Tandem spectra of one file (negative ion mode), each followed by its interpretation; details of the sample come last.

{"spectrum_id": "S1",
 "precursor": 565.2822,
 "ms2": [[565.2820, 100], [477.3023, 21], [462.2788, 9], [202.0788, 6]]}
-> Likely formula C34H38N4O4 ([M-H]-, ion C34H37N4O4-). Confidence 0.74.
Peak formulas, by exact mass: 462.2788 C31H34N4-• | 477.3023 C32H37N4- (loss of C2O4) | 565.2820 precursor

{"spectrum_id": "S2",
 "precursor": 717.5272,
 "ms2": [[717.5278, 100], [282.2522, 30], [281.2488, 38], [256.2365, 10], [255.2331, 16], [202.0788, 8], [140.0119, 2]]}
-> A weak lead: PE 34:1, C39H76NO8P, [M-H]-. The selected precursor is its M+1 isotope peak. Confidence 0.50.

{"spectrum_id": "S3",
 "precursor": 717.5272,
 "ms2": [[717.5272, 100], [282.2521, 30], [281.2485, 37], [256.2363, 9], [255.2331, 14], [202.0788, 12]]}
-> A weak lead: PE 34:1, C39H76NO8P, [M-H]-. The selected precursor is its M+1 isotope peak. Confidence 0.50.

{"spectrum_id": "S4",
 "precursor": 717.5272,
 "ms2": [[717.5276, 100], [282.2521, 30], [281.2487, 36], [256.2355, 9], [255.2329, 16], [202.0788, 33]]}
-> A weak lead: PE 34:1, C39H76NO8P, [M-H]-. The selected precursor is its M+1 isotope peak. Confidence 0.50.

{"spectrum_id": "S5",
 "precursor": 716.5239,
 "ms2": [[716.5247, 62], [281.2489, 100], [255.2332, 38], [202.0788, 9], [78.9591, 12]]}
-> A weak lead: PE 34:1, C39H76NO8P, [M-H]-. Confidence 0.54.
Peak formulas, by exact mass: 78.9591 O3P- | 255.2332 C16H31O2- | 281.2489 C18H33O2- | 716.5247 precursor

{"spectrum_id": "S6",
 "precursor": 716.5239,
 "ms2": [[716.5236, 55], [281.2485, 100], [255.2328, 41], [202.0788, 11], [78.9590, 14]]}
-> A weak lead: PE 34:1, C39H76NO8P, [M-H]-. Confidence 0.54.
Peak formulas, by exact mass: 78.9590 O3P- | 255.2328 C16H31O2- | 281.2485 C18H33O2- | 716.5236 precursor

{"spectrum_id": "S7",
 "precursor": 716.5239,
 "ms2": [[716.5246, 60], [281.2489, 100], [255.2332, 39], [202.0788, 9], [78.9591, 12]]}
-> A weak lead: PE 34:1, C39H76NO8P, [M-H]-. Confidence 0.54.
Peak formulas, by exact mass: 78.9591 O3P- | 255.2332 C16H31O2- | 281.2489 C18H33O2- | 716.5246 precursor

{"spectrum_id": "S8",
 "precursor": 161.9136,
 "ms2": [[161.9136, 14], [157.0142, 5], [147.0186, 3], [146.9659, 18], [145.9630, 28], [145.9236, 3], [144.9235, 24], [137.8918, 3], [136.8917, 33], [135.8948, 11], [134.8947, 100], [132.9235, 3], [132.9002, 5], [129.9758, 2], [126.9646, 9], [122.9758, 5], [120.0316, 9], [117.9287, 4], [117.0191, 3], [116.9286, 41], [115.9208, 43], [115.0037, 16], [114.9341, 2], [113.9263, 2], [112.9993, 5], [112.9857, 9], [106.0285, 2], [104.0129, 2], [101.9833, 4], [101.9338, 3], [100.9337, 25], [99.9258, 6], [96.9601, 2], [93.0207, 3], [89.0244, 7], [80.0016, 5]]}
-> Likely inorganic or metal-containing ion. Confidence 0.80.
